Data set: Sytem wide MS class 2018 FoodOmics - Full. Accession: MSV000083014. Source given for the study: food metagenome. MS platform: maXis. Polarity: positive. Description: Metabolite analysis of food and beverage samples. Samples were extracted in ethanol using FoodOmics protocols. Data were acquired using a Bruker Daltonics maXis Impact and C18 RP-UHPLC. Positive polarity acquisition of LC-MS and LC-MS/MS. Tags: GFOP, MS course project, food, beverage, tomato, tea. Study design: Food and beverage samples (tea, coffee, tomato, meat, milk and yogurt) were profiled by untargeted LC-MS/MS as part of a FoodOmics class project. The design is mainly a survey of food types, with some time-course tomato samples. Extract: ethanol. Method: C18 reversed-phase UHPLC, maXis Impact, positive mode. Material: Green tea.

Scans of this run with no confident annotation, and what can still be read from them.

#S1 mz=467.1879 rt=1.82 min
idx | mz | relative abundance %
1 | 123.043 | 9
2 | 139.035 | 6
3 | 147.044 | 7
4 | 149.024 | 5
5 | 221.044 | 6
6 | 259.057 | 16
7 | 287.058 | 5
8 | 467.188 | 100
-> C21H32NaO10+; most likely C21H32O10 as [M+Na]+. No structure assigned. A better scan would help confirm this.
Peak formulas, by exact mass: 467.188: C21H32NaO10+ (precursor); 259.057: C12H12NaO5+; 221.044: C11H9O5+; 149.024: C8H5O3+; 147.044: C9H7O2+; 139.035: C5H8NaO3+; 123.043: C7H7O2+

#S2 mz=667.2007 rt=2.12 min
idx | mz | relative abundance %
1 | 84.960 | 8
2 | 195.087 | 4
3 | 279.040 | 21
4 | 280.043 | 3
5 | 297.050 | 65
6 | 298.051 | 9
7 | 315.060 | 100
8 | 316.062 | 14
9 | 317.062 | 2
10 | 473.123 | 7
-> Formula candidates: C32H36NaO14+ 0.09.

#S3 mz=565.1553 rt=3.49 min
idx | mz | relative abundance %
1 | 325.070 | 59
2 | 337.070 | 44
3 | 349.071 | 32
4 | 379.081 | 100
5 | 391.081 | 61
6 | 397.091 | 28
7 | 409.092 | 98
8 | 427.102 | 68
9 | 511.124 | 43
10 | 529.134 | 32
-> The ion is C26H29O14+. Likely class: Flavonoids.
Peak formulas, by exact mass: 529.134: C26H25O12+ loss of 2 H2O; 511.124: C26H23O11+ loss of 3 H2O; 427.102: C22H19O9+; 397.091: C21H17O8+; 337.070: C19H13O6+; 325.070: C18H13O6+

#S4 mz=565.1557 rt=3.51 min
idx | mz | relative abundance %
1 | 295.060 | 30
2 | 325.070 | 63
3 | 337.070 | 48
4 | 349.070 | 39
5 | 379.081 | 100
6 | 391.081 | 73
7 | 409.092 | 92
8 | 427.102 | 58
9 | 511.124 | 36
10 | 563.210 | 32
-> The ion is C26H29O14+. Likely class: Flavonoids.
Peak formulas, by exact mass: 511.124: C26H23O11+ loss of 3 H2O; 427.102: C22H19O9+; 337.070: C19H13O6+; 325.070: C18H13O6+; 295.060: C17H11O5+

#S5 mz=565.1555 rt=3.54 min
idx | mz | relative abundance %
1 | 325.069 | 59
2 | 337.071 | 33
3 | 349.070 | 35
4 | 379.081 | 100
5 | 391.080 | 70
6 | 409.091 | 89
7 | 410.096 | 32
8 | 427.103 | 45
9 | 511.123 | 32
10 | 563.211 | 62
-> The ion is C26H29O14+. Likely class: Flavonoids.
Peak formulas, by exact mass: 511.123: C26H23O11+ loss of 3 H2O; 427.103: C22H19O9+; 337.071: C19H13O6+; 325.069: C18H13O6+

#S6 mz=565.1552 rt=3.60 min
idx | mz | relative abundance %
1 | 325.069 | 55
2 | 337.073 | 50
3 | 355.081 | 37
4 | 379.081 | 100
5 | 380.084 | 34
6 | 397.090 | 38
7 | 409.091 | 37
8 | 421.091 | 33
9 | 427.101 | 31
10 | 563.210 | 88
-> The ion is C26H29O14+. Likely class: Flavonoids.
Peak formulas, by exact mass: 427.101: C22H19O9+; 421.091: C23H17O8+; 397.090: C21H17O8+; 355.081: C19H15O7+; 337.073: C12H17O11+; 325.069: C18H13O6+

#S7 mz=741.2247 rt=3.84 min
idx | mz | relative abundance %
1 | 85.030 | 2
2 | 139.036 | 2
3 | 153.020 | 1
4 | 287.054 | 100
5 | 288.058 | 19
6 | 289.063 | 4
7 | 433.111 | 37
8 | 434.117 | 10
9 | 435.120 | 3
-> Tentatively CC1OC(Oc2c(-c3ccc(O)cc3)oc3cc(OC4OC(CO)C(O)C(O)C4OC4OC(C)C(O)C(O)C4O)cc(O)c3c2=O)C(O)C(O)C1O or a related isomer (C33H40O19, [M+H]+).
Peak formulas, by exact mass: 433.111: C21H21O10+; 287.054: C15H11O6+
Possible structures for C33H40O19 [M+H]+ (probability): CC1OC(Oc2cc(O)c3c(=O)c(OC4OC(C)C(O)C(O)C4OC4OC(CO)C(O)C(O)C4O)c(-c4ccc(O)cc4)oc3c2)C(O)C(O)C1O (13%); CC1OC(Oc2cc(O)c3c(=O)c(OC4OC(C)C(OC5OC(CO)C(O)C(O)C5O)C(O)C4O)c(-c4ccc(O)cc4)oc3c2)C(O)C(O)C1O (13%); Kaempferol-3-Glucoside-2''-Rhamnoside-7-Rhamnoside, CC1OC(Oc2cc(O)c3c(=O)c(OC4OC(CO)C(O)C(O)C4OC4OC(C)C(O)C(O)C4O)c(-c4ccc(O)cc4)oc3c2)C(O)C(O)C1O (8%); CC1OC(Oc2c(-c3ccc(O)cc3)oc3cc(OC4OC(CO)C(O)C(O)C4OC4OC(C)C(O)C(O)C4O)cc(O)c3c2=O)C(O)C(O)C1O (8%); other (58%)

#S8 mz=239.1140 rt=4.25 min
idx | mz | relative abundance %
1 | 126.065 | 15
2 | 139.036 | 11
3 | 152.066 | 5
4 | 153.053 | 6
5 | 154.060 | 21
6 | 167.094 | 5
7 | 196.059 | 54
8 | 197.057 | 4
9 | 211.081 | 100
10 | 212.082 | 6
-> [M+H]+ of C10H14N4O3; best candidate, uncertain: 8-Ethoxycaffeine, CCOc1nc2c(c(=O)n(C)c(=O)n2C)n1C. Likely class: Imidazopyrimidines.
Peak formulas, by exact mass: 211.081: C8H11N4O3+ loss of C2H4; 196.059: C7H8N4O3+•; 154.060: C6H8N3O2+ loss of C4H7NO; 153.053: C8H9O3+ loss of C2H6N4; 139.036: C5H5N3O2+•; 126.065: C5H8N3O+
Possible structures for C10H14N4O3 [M+H]+ (probability): 8-Ethoxycaffeine, CCOc1nc2c(c(=O)n(C)c(=O)n2C)n1C (69%); other (31%)

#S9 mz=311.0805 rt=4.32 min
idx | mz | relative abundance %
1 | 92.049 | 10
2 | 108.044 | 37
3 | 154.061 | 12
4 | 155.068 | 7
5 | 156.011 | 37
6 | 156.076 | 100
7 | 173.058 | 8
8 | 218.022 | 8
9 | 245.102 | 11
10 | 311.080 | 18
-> [M+H]+ of C12H14N4O4S, probably Sulfadimethoxine, COc1cc(NS(=O)(=O)c2ccc(N)cc2)nc(OC)n1.
Peak formulas, by exact mass: 311.080: C12H15N4O4S+ (precursor); 245.102: C12H13N4O2+ loss of H2O2S; 218.022: C6H8N3O4S+ (*S(=O)(=O)Nc1cc(OC)nc(OC)n1); 156.076: C6H10N3O2+ (*Nc1cc(OC)nc(OC)n1); 156.011: C6H6NO2S+ (*S(=O)(=O)c1ccc(N)cc1); 154.061: C6H8N3O2+ (*Nc1cc(OC)nc(OC)n1); 108.044: C6H6NO+; 92.049: C6H6N+ (*c1ccc(N)cc1)
Possible structures for C12H14N4O4S [M+H]+ (probability): Sulfadimethoxine, COc1cc(NS(=O)(=O)c2ccc(N)cc2)nc(OC)n1 (79%); sulphamoprine, COc1cc(OC)nc(NS(=O)(=O)c2ccc(N)cc2)n1 (9%); Sulfadoxine, COc1ncnc(NS(=O)(=O)c2ccc(N)cc2)c1OC (5%); other (7%)

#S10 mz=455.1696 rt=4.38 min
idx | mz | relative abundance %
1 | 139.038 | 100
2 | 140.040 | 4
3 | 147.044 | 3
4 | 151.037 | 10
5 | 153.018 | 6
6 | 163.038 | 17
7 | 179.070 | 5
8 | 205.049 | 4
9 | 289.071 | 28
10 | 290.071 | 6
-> Best ion formula, uncertain: C25H27O8+.
Peak formulas, by exact mass: 289.071: C15H13O6+; 179.070: C10H11O3+; 163.038: C9H7O3+; 153.018: C7H5O4+; 151.037: C8H7O3+; 139.038: C7H7O3+

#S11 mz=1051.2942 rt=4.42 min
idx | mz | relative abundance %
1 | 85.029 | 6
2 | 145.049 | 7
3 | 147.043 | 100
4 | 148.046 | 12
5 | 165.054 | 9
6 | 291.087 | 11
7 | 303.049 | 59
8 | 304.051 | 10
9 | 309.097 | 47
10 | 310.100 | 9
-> C47H55O27+; most likely C47H54O27 as [M+H]+. No structure assigned. Likely class: Flavonoids.
Peak formulas, by exact mass: 309.097: C15H17O7+; 303.049: C15H11O7+; 291.087: C15H15O6+; 165.054: C9H9O3+; 147.043: C9H7O2+; 145.049: C6H9O4+; 85.029: C4H5O2+
Possible structures for C47H54O27 [M+H]+ (probability): Camelliquercetiside A, CC1OC(OCC2OC(Oc3c(-c4ccc(O)c(O)c4)oc4cc(O)cc(O)c4c3=O)C(OC(=O)C=Cc3ccc(O)cc3)C(OC3OCC(O)C(O)C3O)C2O)C(O)C(OC2OC(CO)C(O)C(O)C2O)C1O (11%); other (89%)

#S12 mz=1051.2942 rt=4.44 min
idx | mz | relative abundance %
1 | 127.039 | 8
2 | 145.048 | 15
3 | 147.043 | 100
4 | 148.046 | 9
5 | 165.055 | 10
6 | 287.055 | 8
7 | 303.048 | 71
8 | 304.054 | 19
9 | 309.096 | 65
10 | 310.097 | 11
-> C47H55O27+; most likely C47H54O27 as [M+H]+. No structure assigned. Likely class: Flavonoids.
Peak formulas, by exact mass: 309.096: C15H17O7+; 304.054: C15H12O7+•; 303.048: C15H11O7+; 287.055: C15H11O6+; 165.055: C9H9O3+; 147.043: C9H7O2+; 145.048: C6H9O4+; 127.039: C6H7O3+
Possible structures for C47H54O27 [M+H]+ (probability): Camelliquercetiside A, CC1OC(OCC2OC(Oc3c(-c4ccc(O)c(O)c4)oc4cc(O)cc(O)c4c3=O)C(OC(=O)C=Cc3ccc(O)cc3)C(OC3OCC(O)C(O)C3O)C2O)C(O)C(OC2OC(CO)C(O)C(O)C2O)C1O (11%); other (89%)

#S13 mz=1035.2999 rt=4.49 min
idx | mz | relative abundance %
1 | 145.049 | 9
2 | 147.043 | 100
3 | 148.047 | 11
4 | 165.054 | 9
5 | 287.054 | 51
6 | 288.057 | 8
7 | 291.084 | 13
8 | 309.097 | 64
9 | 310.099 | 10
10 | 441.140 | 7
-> Tentatively CC1OC(OCC2OC(Oc3c(-c4ccc(O)cc4)oc4cc(O)cc(O)c4c3=O)C(OC(=O)C=Cc3ccc(O)cc3)C(OC3OCC(O)C(O)C3O)C2O)C(O)C(OC2OC(CO)C(O)C(O)C2O)C1O or a related isomer (C47H54O26, [M+H]+). Likely class: Flavonoids.
Peak formulas, by exact mass: 309.097: C15H17O7+; 291.084: C15H15O6+; 287.054: C15H11O6+; 165.054: C9H9O3+; 147.043: C9H7O2+; 145.049: C6H9O4+
Possible structures for C47H54O26 [M+H]+ (probability): CC1OC(OCC2OC(Oc3c(-c4ccc(O)cc4)oc4cc(O)cc(O)c4c3=O)C(OC(=O)C=Cc3ccc(O)cc3)C(OC3OCC(O)C(O)C3O)C2O)C(O)C(OC2OC(CO)C(O)C(O)C2O)C1O (40%); CC1OC(OCC2OC(Oc3c(-c4ccc(O)cc4)oc4cc(O)cc(O)c4c3=O)C(OC(=O)C=Cc3ccc(O)cc3)C(OC3OC(CO)C(O)C(O)C3O)C2O)C(O)C(OC2OCC(O)C(O)C2O)C1O (in silico) (4%); other (56%)

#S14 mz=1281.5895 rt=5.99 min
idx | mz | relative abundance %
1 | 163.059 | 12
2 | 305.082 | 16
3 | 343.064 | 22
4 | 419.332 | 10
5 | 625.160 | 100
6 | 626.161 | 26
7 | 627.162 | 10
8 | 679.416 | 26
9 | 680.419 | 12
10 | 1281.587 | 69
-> Best ion formula, uncertain: C61H94NaO27+. Some main peaks are unassigned, so the spectrum may be mixed.

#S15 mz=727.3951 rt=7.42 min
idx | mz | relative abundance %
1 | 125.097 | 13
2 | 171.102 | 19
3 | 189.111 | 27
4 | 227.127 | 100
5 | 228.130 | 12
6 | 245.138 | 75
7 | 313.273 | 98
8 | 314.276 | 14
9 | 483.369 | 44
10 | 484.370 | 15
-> A weak lead: SQDG 25:1;O2, C34H62O14S, [M+H]+.
Peak formulas, by exact mass: 483.369: C28H51O6+; 313.273: C19H37O3+; 245.138: C12H21O5+; 227.127: C12H19O4+; 189.111: C9H17O4+; 171.102: C9H15O3+; 125.097: C8H13O+

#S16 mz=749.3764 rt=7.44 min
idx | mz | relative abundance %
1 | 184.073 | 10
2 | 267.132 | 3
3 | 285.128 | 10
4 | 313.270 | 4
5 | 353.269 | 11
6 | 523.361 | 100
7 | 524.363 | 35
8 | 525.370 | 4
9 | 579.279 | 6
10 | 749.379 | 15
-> A weak lead: SQDG 25:1;O2, C34H62O14S, [M+Na]+. This ion alone may not settle the call.
Peak formulas, by exact mass: 749.379: C34H62NaO14S+ (precursor); 353.269: C21H37O4+; 313.270: C19H37O3+

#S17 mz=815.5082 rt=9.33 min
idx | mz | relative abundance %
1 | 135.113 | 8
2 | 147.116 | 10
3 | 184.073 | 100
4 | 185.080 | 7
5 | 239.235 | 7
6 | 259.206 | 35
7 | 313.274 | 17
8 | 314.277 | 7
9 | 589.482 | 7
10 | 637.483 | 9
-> Small ions: 147.116 C11H15+.

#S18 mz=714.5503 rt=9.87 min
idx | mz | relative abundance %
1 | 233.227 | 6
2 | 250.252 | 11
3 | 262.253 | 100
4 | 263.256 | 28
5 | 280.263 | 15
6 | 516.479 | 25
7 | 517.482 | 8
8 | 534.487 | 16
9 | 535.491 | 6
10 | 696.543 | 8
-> A weak lead: HexCer 34:2;O3, C40H75NO9, [M+H]+.
Peak formulas, by exact mass: 696.543: C40H74NO8+ loss of H2O; 534.487: C34H64NO3+; 516.479: C34H62NO2+; 280.263: C18H34NO+; 262.253: C18H32N+; 250.252: C17H32N+; 233.227: C17H29+

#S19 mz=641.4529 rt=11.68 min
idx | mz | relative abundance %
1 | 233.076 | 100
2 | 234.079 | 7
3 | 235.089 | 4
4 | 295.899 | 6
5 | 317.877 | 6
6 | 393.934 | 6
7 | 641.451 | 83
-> Formula candidates: C36H66O7P+ 0.20.

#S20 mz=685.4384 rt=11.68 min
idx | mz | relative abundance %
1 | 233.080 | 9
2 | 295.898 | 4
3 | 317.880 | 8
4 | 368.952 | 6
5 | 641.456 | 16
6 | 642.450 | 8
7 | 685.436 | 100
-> Best ion formula, uncertain: C42H63NaO4P+. This ion alone may not settle the call.

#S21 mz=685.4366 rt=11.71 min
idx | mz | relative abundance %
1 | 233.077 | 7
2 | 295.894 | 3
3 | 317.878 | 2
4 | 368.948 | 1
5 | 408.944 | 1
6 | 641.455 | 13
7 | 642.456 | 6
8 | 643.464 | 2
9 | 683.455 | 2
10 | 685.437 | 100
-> The ion is C42H63NaO4P+. This ion alone may not settle the call.

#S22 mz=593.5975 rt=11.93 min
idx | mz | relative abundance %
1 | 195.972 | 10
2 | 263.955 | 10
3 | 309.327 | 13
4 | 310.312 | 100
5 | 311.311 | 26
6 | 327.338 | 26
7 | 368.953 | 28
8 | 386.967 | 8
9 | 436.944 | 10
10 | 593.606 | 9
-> [M+H]+ of C38H76N2O2; probably CCCCCCCCCCCCCCCCCC(=O)NCCNC(=O)CCCCCCCCCCCCCCCCC or a near isomer. Likely class: Fatty Acyls.
Peak formulas, by exact mass: 327.338: C20H43N2O+; 310.312: C20H40NO+; 309.327: C20H41N2+
Possible structures for C38H76N2O2 [M+H]+ (probability): CCCCCCCCCCCCCCCCCC(=O)NCCNC(=O)CCCCCCCCCCCCCCCCC (74%); other (26%)

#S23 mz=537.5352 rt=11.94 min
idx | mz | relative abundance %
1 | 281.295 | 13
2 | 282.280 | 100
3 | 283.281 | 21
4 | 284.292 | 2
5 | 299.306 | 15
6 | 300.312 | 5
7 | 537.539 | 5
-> Tentatively N-[2-(hexadecanoylamino)ethyl]hexadecanamide, CCCCCCCCCCCCCCCC(=O)NCCNC(=O)CCCCCCCCCCCCCCC or a related isomer (C34H68N2O2, [M+H]+). Likely class: Fatty Acyls.
Peak formulas, by exact mass: 537.539: C34H69N2O2+ (precursor); 299.306: C18H39N2O+; 282.280: C18H36NO+; 281.295: C18H37N2+
Possible structures for C34H68N2O2 [M+H]+ (probability): N-[2-(hexadecanoylamino)ethyl]hexadecanamide, CCCCCCCCCCCCCCCC(=O)NCCNC(=O)CCCCCCCCCCCCCCC (68%); other (32%)

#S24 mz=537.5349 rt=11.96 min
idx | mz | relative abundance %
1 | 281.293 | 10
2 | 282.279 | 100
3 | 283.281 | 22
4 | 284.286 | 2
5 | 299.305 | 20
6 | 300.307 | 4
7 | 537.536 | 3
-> Tentatively N-[2-(hexadecanoylamino)ethyl]hexadecanamide, CCCCCCCCCCCCCCCC(=O)NCCNC(=O)CCCCCCCCCCCCCCC or a related isomer (C34H68N2O2, [M+H]+). Likely class: Fatty Acyls.
Peak formulas, by exact mass: 537.536: C34H69N2O2+ (precursor); 299.305: C18H39N2O+; 282.279: C18H36NO+; 281.293: C18H37N2+
Possible structures for C34H68N2O2 [M+H]+ (probability): N-[2-(hexadecanoylamino)ethyl]hexadecanamide, CCCCCCCCCCCCCCCC(=O)NCCNC(=O)CCCCCCCCCCCCCCC (68%); other (32%)

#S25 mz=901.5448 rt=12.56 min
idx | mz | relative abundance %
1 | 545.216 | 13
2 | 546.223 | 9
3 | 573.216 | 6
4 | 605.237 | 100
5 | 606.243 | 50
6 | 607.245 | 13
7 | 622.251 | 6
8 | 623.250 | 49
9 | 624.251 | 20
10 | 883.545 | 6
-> Tentatively C=Cc1c(C)c2cc3nc(c4c5[nH]c(cc6nc(cc1[nH]2)C(C=O)=C6CC)c(C)c5C(=O)C4(O)C(=O)OC)C(CCC(=O)OCC=C(C)CCCC(C)CCCC(C)CCCC(C)C)C3C or a related isomer (C55H72N4O7, [M+H]+).
Peak formulas, by exact mass: 623.250: C35H35N4O7+; 622.251: C36H36N3O7+; 606.243: C37H36NO7+; 605.237: C35H33N4O6+; 545.216: C33H29N4O4+
Possible structures for C55H72N4O7 [M+H]+ (probability): C=Cc1c(C)c2cc3nc(c4c5[nH]c(cc6nc(cc1[nH]2)C(C=O)=C6CC)c(C)c5C(=O)C4(O)C(=O)OC)C(CCC(=O)OCC=C(C)CCCC(C)CCCC(C)CCCC(C)C)C3C (52%); other (48%)

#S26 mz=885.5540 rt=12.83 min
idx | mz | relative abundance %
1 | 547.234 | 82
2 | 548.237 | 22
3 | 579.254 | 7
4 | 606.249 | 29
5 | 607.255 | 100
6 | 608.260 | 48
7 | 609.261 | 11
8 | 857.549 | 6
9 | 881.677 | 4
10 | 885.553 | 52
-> C55H73N4O6+; most likely C55H72N4O6 as [M+H]+. No structure assigned. Likely class: Tetrapyrroles and derivatives.
Peak formulas, by exact mass: 885.553: C55H73N4O6+ (precursor); 857.549: C54H73N4O5+ loss of CO; 607.255: C35H35N4O6+; 606.249: C35H34N4O6+•; 579.254: C34H35N4O5+; 547.234: C33H31N4O4+
Possible structures for C55H72N4O6 [M+H]+ (probability): C=CC1=C(C)C2=NC1=CC1=NC(=C(CC)C1=CO)C=c1[nH]c3c(c1C)C(=O)C(C(=O)OC)C=3C1=NC(=C2)C(C)C1CCC(=O)OCC=C(C)CCCC(C)CCCC(C)CCCC(C)C (30%); C=CC1=C(C)C2=NC1=CC1=NC(=CC3=NC4=C(C5=NC(=C2)C(C)C5CCC(=O)OCC=C(C)CCCC(C)CCCC(C)CCCC(C)C)C(O)(C(=O)OC)C(=O)C4=C3C)C(CC)=C1C (7%); C=CC1=C2C=C3N=C(C=c4[nH]c5c(c4C)C(=O)C(C(=O)OC)C=5C4=NC(=CC(=N2)C1=CO)C(C)C4CCC(=O)OCC=C(C)CCCC(C)CCCC(C)CCCC(C)C)C(CC)=C3C (4%); other (59%)

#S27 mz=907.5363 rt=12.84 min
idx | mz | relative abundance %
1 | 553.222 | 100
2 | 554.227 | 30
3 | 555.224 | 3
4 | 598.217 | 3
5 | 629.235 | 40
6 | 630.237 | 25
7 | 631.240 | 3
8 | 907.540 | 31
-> Best ion formula, uncertain: C55H72N4NaO6+.
Possible structures for C55H72N4O6 [M+Na]+ (probability): Pheophytin-b, C=Cc1c(C)c2cc3nc(c4c5[nH]c(cc6nc(cc1[nH]2)C(C=O)=C6CC)c(C)c5C(=O)C4C(=O)OC)C(CCC(=O)OCC=C(C)CCCC(C)CCCC(C)CCCC(C)C)C3C (13%); other (87%)

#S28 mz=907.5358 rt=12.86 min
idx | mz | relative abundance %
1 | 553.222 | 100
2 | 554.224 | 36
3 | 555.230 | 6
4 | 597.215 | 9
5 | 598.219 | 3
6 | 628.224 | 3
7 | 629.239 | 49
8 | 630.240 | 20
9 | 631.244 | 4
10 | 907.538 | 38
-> Best ion formula, uncertain: C55H72N4NaO6+.
Possible structures for C55H72N4O6 [M+Na]+ (probability): Pheophytin-b, C=Cc1c(C)c2cc3nc(c4c5[nH]c(cc6nc(cc1[nH]2)C(C=O)=C6CC)c(C)c5C(=O)C4C(=O)OC)C(CCC(=O)OCC=C(C)CCCC(C)CCCC(C)CCCC(C)C)C3C (13%); other (87%)

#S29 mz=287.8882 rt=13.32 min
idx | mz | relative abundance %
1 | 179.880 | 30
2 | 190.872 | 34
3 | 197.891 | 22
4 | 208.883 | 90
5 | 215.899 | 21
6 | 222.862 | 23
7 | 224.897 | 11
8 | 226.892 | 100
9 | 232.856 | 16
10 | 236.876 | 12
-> Likely inorganic or metal-containing ion.
